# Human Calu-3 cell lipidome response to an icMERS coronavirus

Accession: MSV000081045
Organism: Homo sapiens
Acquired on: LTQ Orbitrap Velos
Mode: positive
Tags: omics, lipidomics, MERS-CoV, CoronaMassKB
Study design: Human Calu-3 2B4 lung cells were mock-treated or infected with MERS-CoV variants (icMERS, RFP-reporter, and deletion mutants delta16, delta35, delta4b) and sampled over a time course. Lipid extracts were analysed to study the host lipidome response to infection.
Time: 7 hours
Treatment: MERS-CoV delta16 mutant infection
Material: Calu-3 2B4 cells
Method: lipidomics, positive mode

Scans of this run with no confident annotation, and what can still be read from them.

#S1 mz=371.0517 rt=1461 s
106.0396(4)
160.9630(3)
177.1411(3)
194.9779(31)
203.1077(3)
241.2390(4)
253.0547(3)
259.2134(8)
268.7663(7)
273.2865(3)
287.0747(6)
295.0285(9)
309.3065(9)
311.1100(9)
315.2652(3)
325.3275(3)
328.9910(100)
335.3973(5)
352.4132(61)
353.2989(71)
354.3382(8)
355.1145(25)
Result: Likely metal adduct ion. This scan alone may not settle the call. Confidence 0.76.

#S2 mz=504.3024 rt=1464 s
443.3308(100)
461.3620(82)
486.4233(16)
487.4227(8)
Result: Ion formula C23H48NNaO7P+; adduct and structure open. This scan alone may not settle the call.

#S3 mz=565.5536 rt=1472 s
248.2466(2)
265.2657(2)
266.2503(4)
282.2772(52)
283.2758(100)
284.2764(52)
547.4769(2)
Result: Best ion formula, uncertain: C36H71N2O2+. The selected precursor is its M+2 isotope peak.

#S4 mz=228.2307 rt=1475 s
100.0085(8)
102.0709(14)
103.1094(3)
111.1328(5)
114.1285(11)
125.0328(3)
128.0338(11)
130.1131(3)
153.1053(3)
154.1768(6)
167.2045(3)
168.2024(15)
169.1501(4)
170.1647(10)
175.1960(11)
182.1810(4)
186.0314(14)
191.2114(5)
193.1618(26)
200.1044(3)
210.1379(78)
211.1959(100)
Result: Best ion formula, uncertain: C14H30NO+. Much of the strong signal is not assigned to this ion.

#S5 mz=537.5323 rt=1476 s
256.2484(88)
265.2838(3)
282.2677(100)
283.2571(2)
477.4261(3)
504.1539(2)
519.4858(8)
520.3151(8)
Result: Best ion formula, uncertain: C34H69N2O2+. This scan alone may not settle the call.

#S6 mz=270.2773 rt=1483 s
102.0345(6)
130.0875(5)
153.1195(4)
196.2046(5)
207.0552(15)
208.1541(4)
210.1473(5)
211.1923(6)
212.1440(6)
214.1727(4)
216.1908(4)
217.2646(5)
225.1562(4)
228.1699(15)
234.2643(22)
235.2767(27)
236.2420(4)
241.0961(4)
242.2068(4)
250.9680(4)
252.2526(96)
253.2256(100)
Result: Best ion formula, uncertain: C17H36NO+.

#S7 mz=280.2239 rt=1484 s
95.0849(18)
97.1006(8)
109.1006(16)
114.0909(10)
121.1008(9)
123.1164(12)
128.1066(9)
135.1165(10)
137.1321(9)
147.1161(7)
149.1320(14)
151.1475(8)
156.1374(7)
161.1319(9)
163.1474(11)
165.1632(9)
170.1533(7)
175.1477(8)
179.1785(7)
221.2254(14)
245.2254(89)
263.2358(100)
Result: Fragments with one fitting formula: 170.1533 C10H20NO+, 128.1066 C7H14NO+, 114.0909 C6H12NO+, 97.1006 C7H13+. No confident formula. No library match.

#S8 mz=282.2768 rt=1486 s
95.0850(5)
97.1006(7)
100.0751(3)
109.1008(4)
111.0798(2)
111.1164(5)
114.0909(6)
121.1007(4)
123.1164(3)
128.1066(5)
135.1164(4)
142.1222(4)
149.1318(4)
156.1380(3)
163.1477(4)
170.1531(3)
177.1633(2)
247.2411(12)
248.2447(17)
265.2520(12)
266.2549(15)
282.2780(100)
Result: Ion formula C18H36NO+; adduct and structure open. Class: Fatty Acyls. Confidence 0.99.
Annotated peaks: 282.2780 C18H36NO+ precursor; 265.2520 C18H33O+; 247.2411 C18H31+; 170.1531 C10H20NO+; 156.1380 C9H18NO+; 149.1318 C11H17+; 142.1222 C8H16NO+; 135.1164 C10H15+; 128.1066 C7H14NO+; 123.1164 C9H15+; 121.1007 C9H13+; 114.0909 C6H12NO+; 111.1164 C8H15+; 111.0798 C7H11O+; 109.1008 C8H13+; 100.0751 C5H10NO+; 97.1006 C7H13+; 95.0850 C7H11+

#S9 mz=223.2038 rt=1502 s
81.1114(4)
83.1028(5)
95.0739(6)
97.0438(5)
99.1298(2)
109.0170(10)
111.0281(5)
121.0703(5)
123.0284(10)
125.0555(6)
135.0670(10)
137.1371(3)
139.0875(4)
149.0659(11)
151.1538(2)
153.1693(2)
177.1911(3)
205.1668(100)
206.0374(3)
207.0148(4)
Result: Ion formula C15H27O+; adduct and structure open. This scan alone may not settle the call. Much of the strong signal is not assigned to this ion.

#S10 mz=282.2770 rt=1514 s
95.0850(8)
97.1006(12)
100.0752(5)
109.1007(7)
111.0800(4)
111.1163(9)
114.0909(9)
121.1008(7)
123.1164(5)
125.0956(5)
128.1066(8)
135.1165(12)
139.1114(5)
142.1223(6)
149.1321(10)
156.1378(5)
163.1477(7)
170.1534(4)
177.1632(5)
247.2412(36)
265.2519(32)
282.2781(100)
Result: A weak lead: FA 18:1 amide, C18H35NO, [M+H]+. Confidence 0.61.
Annotated peaks: 282.2781 C18H36NO+ precursor; 265.2519 C18H33O+; 247.2412 C18H31+; 170.1534 C10H20NO+; 156.1378 C9H18NO+; 149.1321 C11H17+; 142.1223 C8H16NO+; 139.1114 C9H15O+; 135.1165 C10H15+; 128.1066 C7H14NO+; 125.0956 C8H13O+; 123.1164 C9H15+; 121.1008 C9H13+; 114.0909 C6H12NO+; 111.1163 C8H15+; 111.0800 C7H11O+; 109.1007 C8H13+; 100.0752 C5H10NO+; 97.1006 C7H13+; 95.0850 C7H11+

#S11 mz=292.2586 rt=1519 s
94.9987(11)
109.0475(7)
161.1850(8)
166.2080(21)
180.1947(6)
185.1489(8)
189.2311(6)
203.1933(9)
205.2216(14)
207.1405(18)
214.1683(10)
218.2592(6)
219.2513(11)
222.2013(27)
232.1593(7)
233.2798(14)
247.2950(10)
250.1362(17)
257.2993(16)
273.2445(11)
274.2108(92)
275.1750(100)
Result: Best ion formula, uncertain: C17H35NNaO+. This ion alone may not settle the call. Much of the strong signal is not assigned to this ion.

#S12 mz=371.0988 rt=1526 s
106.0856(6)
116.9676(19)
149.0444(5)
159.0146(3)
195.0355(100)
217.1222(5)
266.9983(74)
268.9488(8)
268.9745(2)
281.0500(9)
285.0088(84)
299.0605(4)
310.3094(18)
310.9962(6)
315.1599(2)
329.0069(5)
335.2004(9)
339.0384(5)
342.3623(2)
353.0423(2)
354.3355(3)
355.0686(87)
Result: Likely siloxane background ion. Confidence 0.95.

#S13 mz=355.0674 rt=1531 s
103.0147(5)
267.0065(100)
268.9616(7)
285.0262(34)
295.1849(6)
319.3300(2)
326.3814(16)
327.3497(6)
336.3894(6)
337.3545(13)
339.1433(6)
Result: Likely inorganic or metal-containing ion. This scan alone may not settle the call. Confidence 0.78.

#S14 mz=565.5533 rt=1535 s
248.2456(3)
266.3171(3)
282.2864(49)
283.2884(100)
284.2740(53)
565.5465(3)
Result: Best ion formula, uncertain: C36H71N2O2+. The selected precursor is its M+2 isotope peak.

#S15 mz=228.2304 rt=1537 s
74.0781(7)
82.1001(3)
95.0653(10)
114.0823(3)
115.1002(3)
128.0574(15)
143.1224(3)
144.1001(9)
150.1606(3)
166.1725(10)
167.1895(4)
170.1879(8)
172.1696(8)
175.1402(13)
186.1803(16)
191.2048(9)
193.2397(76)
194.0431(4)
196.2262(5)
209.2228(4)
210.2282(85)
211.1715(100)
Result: Best ion formula, uncertain: C14H30NO+. This scan alone may not settle the call. Much of the strong signal is not assigned to this ion.

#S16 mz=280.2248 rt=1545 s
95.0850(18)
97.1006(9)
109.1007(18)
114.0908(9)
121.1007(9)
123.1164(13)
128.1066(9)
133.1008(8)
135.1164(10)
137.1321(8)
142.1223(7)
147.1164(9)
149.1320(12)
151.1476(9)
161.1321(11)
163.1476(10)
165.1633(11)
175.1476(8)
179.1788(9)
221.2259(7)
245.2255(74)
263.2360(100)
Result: Fragments with one fitting formula: 165.1633 C12H21+, 163.1476 C12H19+, 161.1321 C12H17+, 151.1476 C11H19+, 149.1320 C11H17+, 147.1164 C11H15+, 142.1223 C8H16NO+, 137.1321 C10H17+, 135.1164 C10H15+, 133.1008 C10H13+, 128.1066 C7H14NO+, 123.1164 C9H15+, 121.1007 C9H13+, 114.0908 C6H12NO+, 109.1007 C8H13+, 97.1006 C7H13+, 95.0850 C7H11+. No confident formula. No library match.

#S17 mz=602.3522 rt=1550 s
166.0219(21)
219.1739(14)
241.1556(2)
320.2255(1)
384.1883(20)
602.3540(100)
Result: [M+Na]+ of C34H49N3O5, probably Cn1c(=O)n(Cc2cc(C(C)(C)C)c(O)c(C(C)(C)C)c2)c(=O)n(Cc2cc(C(C)(C)C)c(O)c(C(C)(C)C)c2)c1=O. Class: Benzene and substituted derivatives. Confidence 0.77.
Possible structures for C34H49N3O5 [M+Na]+ (probability): Cn1c(=O)n(Cc2cc(C(C)(C)C)c(O)c(C(C)(C)C)c2)c(=O)n(Cc2cc(C(C)(C)C)c(O)c(C(C)(C)C)c2)c1=O: 77%; not listed: 23%
Annotated peaks: 602.3540 C34H49N3NaO5+ precursor; 384.1883 C19H27N3NaO4+; 241.1556 C15H22NaO+; 219.1739 C15H23O+ from *Cc1cc(C(C)(C)C)c(O)c(C(C)(C)C)c1; 166.0219 C4H5N3NaO3+

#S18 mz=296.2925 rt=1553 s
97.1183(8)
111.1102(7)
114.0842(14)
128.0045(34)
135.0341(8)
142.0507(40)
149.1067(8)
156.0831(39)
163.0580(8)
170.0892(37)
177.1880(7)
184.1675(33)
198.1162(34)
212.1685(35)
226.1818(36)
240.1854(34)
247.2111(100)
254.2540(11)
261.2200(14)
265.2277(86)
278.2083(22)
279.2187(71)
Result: Best ion formula, uncertain: C19H38NO+. This scan alone may not settle the call. Much of the strong signal is not assigned to this ion.

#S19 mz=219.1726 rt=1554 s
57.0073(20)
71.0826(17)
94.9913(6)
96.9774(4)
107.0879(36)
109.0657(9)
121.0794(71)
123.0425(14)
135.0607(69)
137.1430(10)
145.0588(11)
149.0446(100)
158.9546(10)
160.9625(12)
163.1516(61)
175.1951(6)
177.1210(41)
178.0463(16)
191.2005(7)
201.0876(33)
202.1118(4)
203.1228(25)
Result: Best ion formula, uncertain: C15H23O+. This scan alone may not settle the call. Much of the strong signal is not assigned to this ion.

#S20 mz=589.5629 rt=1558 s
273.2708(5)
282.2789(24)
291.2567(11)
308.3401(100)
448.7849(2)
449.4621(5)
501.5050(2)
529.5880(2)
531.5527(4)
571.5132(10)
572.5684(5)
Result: Best ion formula, uncertain: C38H73N2O2+. This scan alone may not settle the call. Much of the strong signal is not assigned to this ion.

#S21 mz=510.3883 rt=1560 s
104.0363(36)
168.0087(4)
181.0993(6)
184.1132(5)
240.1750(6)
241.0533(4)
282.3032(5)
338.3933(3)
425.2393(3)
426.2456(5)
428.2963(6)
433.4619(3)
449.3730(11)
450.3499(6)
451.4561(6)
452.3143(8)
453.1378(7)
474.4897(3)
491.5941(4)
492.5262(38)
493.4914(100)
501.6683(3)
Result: Ion formula C26H57NO6P+; adduct and structure open. This scan alone may not settle the call.

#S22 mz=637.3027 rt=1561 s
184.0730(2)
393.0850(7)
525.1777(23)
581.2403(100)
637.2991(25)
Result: Tentative formulas, best first: C29H49O15+, score 0.84. If right, neutral C29H48O15, [M+H]+. Under C29H49O15+: fragment formulas: 581.2403 C25H41O15+, 525.1777 C21H33O15+, 393.0850 C11H21O15+. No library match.
